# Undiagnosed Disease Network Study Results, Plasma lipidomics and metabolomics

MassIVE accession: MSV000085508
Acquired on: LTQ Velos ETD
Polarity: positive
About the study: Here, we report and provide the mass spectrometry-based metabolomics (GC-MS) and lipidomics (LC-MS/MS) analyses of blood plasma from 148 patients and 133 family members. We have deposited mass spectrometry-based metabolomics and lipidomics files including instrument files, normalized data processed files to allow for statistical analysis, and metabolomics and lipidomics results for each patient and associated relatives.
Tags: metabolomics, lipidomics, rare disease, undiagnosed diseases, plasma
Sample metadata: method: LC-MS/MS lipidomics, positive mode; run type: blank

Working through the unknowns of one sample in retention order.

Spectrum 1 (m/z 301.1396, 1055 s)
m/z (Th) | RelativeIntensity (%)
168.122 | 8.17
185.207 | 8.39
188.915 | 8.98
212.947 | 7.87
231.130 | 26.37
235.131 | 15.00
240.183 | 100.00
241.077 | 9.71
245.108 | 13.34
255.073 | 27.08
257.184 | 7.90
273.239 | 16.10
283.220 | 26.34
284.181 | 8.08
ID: Composition C16H22NaO4+; not identified further. This ion alone may not settle the call. Some main peaks are unassigned, so the spectrum may be mixed.

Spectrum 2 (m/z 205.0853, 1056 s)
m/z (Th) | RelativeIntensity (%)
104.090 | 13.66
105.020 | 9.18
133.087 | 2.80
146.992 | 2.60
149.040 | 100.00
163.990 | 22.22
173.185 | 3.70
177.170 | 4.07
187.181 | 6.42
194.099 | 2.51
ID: Tentative composition C12H13O3+. A better scan would help confirm this.

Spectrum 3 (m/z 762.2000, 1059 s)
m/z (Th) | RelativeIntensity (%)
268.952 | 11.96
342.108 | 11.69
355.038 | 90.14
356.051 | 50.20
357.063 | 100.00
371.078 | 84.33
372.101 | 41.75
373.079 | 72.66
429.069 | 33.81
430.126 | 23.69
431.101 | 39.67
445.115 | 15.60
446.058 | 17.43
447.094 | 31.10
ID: Reads as siloxane background ion. A better scan would help confirm this.

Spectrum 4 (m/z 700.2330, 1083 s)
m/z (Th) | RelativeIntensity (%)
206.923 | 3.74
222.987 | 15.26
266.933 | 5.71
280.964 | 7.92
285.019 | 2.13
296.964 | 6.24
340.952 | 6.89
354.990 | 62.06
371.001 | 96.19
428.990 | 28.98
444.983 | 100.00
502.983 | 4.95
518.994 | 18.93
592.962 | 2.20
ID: Reads as siloxane background ion. A better scan would help confirm this.

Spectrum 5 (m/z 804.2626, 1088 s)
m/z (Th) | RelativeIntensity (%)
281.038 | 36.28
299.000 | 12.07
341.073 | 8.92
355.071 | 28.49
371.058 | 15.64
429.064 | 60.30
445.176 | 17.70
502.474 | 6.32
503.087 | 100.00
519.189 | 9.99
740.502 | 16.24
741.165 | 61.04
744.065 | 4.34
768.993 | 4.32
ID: Reads as siloxane background ion. A better scan would help confirm this.

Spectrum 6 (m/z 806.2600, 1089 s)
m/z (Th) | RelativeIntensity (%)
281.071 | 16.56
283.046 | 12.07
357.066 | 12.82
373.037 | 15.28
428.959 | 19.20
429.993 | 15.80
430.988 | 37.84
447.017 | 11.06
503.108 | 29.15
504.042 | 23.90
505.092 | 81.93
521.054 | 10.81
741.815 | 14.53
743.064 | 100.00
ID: Reads as siloxane background ion. A better scan would help confirm this.

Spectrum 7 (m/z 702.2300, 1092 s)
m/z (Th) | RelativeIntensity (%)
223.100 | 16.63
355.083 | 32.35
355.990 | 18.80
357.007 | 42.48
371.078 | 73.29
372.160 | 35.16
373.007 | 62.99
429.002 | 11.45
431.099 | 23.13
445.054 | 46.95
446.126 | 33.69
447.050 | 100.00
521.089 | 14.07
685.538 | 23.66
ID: Reads as siloxane background ion. A better scan would help confirm this.

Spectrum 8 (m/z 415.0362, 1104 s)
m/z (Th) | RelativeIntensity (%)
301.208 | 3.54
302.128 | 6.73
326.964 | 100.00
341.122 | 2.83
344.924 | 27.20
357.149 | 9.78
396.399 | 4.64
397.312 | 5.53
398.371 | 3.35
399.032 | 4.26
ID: Reads as inorganic or metal-containing ion.

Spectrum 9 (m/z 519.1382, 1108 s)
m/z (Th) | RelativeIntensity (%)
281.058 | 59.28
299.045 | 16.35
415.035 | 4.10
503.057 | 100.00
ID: Reads as siloxane background ion. A better scan would help confirm this.

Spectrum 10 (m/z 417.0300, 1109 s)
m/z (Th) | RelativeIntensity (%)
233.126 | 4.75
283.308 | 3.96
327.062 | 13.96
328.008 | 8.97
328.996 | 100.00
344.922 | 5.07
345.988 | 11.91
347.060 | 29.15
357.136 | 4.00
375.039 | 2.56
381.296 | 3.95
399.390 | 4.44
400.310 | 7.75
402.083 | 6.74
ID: Reads as inorganic or metal-containing ion. A better scan would help confirm this.

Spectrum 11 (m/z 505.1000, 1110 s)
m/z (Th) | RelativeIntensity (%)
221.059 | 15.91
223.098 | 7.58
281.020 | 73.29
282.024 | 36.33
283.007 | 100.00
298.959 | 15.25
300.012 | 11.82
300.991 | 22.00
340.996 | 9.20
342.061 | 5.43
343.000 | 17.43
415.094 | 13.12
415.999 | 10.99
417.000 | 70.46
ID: Reads as siloxane background ion. A better scan would help confirm this.

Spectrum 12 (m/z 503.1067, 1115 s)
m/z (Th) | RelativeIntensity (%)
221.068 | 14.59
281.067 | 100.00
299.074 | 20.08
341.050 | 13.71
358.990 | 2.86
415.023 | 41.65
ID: Reads as siloxane background ion. A better scan would help confirm this.

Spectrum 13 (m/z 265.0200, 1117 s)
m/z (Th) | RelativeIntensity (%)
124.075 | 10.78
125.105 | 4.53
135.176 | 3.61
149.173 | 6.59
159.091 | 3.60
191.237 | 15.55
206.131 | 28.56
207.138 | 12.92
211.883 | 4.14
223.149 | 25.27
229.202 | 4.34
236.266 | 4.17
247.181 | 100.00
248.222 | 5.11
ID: Reads as inorganic or metal-containing ion. A better scan would help confirm this.

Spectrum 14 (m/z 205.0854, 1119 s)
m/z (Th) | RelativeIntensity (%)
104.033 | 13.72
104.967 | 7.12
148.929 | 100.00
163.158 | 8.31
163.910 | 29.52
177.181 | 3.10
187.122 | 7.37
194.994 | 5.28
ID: Tentative composition C12H13O3+. A better scan would help confirm this. Some main peaks are unassigned, so the spectrum may be mixed.

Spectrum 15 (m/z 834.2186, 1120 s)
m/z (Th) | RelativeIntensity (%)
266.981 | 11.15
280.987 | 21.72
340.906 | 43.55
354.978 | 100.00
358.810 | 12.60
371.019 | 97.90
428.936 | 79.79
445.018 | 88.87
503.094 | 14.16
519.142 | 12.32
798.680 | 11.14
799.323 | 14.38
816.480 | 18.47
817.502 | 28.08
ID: Reads as siloxane background ion. A better scan would help confirm this.

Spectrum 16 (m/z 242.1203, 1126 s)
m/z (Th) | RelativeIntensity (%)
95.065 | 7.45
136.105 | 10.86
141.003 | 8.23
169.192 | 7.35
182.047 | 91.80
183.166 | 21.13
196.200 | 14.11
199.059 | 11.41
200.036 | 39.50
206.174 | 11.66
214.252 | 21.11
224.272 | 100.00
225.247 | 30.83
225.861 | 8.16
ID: Tentative composition C12H20NO2S+. A better scan would help confirm this. Some main peaks are unassigned, so the spectrum may be mixed.

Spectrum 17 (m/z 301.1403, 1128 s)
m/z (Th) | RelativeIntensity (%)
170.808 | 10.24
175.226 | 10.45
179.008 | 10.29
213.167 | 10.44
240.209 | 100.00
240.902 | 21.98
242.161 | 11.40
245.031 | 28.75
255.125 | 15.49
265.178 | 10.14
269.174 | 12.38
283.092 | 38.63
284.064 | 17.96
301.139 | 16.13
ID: Composition C16H22NaO4+; not identified further. This ion alone may not settle the call. Some main peaks are unassigned, so the spectrum may be mixed.

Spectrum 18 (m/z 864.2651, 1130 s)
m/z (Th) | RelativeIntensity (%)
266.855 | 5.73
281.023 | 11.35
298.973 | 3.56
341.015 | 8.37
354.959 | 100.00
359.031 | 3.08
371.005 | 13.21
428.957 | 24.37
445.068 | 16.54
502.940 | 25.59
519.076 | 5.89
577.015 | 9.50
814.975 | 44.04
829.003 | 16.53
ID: Reads as siloxane background ion. A better scan would help confirm this.

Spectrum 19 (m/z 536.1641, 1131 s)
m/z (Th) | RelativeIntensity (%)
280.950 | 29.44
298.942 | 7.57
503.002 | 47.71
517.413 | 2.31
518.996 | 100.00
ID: Reads as siloxane background ion. A better scan would help confirm this.

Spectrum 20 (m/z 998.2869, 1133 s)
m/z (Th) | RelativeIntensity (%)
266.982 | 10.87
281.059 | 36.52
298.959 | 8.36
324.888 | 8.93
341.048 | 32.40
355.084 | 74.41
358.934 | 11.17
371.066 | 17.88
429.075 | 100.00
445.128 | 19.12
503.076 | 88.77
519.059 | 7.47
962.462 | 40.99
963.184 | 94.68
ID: Reads as siloxane background ion. A better scan would help confirm this.

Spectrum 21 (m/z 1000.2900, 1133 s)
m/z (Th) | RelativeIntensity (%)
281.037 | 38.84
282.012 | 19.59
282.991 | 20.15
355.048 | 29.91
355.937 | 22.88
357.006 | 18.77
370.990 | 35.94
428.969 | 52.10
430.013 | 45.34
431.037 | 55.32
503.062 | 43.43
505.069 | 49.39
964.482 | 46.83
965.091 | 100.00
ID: Reads as siloxane background ion. A better scan would help confirm this.

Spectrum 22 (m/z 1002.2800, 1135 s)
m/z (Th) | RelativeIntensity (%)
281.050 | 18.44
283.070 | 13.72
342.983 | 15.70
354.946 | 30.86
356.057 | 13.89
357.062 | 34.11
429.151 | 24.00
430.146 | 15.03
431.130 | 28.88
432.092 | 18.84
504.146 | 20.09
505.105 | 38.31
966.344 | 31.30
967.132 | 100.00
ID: Reads as siloxane background ion. A better scan would help confirm this.

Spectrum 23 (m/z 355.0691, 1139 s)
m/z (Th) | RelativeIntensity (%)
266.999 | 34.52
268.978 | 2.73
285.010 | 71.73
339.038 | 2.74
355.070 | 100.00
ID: Reads as siloxane background ion.

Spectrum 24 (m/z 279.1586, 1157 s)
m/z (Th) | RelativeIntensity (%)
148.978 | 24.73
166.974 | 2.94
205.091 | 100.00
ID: Likely formula C16H22O4 ([M+H]+, ion C16H23O4+). Some main peaks are unassigned, so the spectrum may be mixed.

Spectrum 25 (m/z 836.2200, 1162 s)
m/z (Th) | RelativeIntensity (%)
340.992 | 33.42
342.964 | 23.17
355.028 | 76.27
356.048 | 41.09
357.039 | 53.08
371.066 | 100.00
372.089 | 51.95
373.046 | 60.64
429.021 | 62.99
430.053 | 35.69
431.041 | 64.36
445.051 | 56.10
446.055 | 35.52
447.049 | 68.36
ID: Reads as siloxane background ion. A better scan would help confirm this.

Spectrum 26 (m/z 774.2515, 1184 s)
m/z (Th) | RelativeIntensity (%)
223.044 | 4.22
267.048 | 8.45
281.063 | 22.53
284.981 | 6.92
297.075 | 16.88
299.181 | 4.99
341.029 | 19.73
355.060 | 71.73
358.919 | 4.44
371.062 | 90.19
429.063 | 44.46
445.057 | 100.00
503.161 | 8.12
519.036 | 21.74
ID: Reads as siloxane background ion. A better scan would help confirm this.

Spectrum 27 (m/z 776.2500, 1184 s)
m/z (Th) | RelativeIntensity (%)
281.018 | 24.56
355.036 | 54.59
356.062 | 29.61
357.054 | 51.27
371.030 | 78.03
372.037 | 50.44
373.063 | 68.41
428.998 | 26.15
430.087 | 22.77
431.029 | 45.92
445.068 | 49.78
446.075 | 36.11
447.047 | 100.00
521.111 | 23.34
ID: Reads as siloxane background ion. A better scan would help confirm this.

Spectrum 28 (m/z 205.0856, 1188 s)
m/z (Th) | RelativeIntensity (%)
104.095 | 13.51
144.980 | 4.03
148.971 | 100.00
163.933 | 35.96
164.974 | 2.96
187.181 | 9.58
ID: Tentative composition C12H13O3+. A better scan would help confirm this. Some main peaks are unassigned, so the spectrum may be mixed.

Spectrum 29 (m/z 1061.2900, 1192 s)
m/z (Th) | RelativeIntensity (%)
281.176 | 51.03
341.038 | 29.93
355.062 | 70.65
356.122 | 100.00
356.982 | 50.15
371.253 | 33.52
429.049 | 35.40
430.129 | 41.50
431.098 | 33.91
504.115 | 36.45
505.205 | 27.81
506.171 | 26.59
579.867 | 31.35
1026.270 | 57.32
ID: Tentative composition C52H53O24+.
